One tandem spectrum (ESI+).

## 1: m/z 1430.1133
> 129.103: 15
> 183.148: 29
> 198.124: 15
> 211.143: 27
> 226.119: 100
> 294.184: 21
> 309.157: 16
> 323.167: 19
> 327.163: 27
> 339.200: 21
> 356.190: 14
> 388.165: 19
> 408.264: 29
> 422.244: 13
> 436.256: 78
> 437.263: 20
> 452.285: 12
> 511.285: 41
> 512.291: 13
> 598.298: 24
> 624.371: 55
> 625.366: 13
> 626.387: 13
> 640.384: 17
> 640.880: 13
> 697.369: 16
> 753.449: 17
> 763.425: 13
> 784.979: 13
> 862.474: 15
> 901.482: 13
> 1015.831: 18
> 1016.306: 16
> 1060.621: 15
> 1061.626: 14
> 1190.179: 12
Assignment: By mass alone: 129.103 C6H13N2O+. RT 5.0 min.

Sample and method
Organism or sample type: Homo sapiens
Instrument: maXis
Clinical group: healthy
Material: breast milk
Method: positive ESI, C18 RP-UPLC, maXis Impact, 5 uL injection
Extract: methanol-water (4:1)
